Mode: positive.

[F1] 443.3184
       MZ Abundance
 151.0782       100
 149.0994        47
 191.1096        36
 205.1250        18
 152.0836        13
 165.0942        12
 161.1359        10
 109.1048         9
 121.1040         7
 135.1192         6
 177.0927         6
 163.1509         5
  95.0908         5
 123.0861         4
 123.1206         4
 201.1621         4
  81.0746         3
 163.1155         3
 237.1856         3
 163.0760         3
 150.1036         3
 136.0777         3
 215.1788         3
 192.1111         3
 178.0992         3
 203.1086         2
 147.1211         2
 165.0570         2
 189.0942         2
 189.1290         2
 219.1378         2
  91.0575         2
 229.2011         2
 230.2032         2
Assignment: Ion formula probably C28H43O4+. A better scan would help confirm this. Much of the strong signal is not assigned to this ion. Observed at 7.9 min.

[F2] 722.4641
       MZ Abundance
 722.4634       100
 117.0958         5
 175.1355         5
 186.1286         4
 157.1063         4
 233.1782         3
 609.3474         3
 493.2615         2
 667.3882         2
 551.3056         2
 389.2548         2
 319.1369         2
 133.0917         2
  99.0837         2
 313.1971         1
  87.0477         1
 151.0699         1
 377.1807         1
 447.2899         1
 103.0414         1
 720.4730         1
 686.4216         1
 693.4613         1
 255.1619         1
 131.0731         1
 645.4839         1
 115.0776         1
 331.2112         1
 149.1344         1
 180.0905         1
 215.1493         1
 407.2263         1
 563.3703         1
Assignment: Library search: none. No formula scored well. Observed at 7.9 min.

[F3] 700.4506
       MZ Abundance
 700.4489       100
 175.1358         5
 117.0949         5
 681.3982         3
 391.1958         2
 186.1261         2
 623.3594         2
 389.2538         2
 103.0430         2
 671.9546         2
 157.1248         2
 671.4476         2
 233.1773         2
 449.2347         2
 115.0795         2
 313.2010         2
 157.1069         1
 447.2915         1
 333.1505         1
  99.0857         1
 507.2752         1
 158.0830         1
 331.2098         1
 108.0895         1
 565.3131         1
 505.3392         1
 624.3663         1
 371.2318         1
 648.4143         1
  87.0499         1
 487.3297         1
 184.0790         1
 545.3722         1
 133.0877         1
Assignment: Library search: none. No formula scored well. Observed at 7.9 min.

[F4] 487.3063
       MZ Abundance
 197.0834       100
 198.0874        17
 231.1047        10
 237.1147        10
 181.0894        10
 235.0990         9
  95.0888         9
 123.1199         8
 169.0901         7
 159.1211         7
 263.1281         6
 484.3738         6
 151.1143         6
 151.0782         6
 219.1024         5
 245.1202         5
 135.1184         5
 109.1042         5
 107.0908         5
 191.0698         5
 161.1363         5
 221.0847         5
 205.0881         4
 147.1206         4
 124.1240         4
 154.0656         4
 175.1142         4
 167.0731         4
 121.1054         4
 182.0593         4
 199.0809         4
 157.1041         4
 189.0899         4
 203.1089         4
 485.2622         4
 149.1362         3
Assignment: The ion is C29H43O6+. Likely class: Prenol lipids. A better scan would help confirm this. Observed at 8.0 min.

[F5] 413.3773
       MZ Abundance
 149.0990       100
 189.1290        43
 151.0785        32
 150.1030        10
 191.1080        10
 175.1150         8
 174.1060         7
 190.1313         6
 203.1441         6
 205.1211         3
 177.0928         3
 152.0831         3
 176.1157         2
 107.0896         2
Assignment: Ion formula probably C29H49O+. A better scan would help confirm this. Much of the strong signal is not assigned to this ion. Observed at 8.0 min.

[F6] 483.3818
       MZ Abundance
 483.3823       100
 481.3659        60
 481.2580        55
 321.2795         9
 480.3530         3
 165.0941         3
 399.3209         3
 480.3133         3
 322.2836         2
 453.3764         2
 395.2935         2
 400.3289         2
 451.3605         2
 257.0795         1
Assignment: Ion formula probably C30H52NaO3+. A better scan would help confirm this. Observed at 8.1 min.

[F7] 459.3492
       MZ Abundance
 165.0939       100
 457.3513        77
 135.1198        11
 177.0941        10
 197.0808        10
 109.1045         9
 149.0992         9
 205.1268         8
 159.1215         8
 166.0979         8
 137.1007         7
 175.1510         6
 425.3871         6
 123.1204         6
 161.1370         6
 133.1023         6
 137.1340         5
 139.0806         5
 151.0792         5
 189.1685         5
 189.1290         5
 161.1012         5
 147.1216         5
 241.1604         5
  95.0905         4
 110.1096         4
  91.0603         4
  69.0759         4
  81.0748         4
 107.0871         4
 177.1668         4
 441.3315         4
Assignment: The ion is C29H47O4+. A better scan would help confirm this. Much of the strong signal is not assigned to this ion. Observed at 8.1 min.

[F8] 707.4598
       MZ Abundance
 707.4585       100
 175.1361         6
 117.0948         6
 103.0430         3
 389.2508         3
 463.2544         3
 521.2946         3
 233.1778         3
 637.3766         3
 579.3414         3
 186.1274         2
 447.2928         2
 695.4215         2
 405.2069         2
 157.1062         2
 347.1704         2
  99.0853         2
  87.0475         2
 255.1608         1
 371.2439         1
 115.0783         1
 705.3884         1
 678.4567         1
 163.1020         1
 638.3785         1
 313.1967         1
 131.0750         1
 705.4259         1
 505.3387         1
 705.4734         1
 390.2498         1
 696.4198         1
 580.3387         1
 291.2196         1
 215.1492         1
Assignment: Ion formula probably C34H68NaO13+. A better scan would help confirm this. Observed at 8.1 min.

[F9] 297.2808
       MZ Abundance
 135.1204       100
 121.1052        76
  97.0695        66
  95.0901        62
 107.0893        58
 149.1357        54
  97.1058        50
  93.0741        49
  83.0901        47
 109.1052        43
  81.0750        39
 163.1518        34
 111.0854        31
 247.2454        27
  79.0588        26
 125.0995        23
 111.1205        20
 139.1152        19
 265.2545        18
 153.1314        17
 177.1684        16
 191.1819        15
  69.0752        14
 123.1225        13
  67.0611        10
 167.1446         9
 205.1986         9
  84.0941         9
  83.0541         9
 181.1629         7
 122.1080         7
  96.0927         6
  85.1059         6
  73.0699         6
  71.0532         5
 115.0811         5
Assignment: Ion formula probably C19H37O2+. A better scan would help confirm this. Much of the strong signal is not assigned to this ion. Observed at 8.1 min.

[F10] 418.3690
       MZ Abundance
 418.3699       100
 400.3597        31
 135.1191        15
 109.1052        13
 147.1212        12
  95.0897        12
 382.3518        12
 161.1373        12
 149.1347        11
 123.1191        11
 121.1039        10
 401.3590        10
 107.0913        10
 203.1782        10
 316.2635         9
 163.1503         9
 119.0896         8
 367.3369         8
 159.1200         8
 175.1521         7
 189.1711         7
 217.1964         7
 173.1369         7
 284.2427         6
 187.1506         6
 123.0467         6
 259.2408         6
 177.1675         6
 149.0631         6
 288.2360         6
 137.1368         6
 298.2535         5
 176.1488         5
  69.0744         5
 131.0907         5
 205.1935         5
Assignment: The ion is C27H48NO2+. Observed at 8.2 min.

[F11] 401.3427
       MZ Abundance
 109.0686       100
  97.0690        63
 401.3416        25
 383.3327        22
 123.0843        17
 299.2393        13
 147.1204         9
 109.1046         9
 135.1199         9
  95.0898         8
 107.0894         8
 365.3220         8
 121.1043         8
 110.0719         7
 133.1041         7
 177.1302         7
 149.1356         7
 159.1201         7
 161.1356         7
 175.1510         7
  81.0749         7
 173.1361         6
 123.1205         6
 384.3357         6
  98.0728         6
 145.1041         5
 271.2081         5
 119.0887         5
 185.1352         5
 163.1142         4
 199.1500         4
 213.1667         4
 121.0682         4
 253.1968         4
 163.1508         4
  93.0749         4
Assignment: Ion C27H45O2+, likely [M+H]+ of C27H44O2; structure open. Much of the strong signal is not assigned to this ion. Observed at 8.2 min.

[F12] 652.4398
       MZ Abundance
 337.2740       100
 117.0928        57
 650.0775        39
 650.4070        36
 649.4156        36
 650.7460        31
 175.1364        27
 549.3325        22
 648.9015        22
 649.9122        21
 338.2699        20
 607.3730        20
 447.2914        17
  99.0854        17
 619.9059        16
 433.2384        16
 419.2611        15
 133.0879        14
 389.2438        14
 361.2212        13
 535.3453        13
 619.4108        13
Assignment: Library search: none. No formula scored well. Observed at 8.2 min.

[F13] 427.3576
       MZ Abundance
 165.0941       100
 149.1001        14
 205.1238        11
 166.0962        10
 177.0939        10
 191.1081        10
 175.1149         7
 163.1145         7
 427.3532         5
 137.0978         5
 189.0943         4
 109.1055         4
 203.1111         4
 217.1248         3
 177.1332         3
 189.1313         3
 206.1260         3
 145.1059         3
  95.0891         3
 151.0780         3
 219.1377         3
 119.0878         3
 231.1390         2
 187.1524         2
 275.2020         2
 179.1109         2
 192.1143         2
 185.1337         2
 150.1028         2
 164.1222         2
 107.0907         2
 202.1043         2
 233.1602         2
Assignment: Ion formula probably C29H47O2+. A better scan would help confirm this. Much of the strong signal is not assigned to this ion. Observed at 8.3 min.

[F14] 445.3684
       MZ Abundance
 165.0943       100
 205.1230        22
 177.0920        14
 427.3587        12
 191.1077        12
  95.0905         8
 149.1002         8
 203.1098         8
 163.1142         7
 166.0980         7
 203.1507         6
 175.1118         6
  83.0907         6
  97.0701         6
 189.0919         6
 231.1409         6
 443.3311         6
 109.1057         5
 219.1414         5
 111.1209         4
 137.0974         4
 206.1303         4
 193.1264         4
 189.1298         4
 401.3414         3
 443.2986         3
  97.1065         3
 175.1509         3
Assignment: The ion is C29H49O3+. A better scan would help confirm this. Much of the strong signal is not assigned to this ion. Observed at 8.3 min.

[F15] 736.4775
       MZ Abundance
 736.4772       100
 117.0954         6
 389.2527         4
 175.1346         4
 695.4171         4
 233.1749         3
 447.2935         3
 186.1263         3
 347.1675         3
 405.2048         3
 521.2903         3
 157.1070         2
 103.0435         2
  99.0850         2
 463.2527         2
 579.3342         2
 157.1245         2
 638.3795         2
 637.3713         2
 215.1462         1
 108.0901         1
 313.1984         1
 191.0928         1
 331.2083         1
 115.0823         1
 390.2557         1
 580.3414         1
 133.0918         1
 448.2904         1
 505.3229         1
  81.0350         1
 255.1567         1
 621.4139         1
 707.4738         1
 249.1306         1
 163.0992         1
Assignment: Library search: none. No formula scored well. Observed at 8.3 min.

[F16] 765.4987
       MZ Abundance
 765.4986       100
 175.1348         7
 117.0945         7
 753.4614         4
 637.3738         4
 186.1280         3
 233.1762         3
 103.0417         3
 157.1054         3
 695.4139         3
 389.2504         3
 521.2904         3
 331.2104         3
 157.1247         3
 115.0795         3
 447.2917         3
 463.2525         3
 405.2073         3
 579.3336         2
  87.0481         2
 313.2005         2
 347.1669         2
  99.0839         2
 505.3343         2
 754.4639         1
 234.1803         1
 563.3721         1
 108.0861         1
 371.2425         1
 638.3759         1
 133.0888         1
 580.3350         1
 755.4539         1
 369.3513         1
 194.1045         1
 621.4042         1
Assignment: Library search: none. No formula scored well. Observed at 8.5 min.

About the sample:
Organism: Mus musculus
MS platform: impact
Preparation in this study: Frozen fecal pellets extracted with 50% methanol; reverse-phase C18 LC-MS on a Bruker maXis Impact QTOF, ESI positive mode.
Method: LC-MS C18 positive ESI, maXis Impact
Latitude and longitude as deposited: 32.84 N, 117.26 W
Infection phase: post
Treatment: Trypanosoma cruzi infection (CL+Luc)
Material: feces
Health: Chagas disease (infected)
Extract: 50% methanol
Time: day 35 post-infection
Keywords: Chagas, fecal, Trypanosoma cruzi
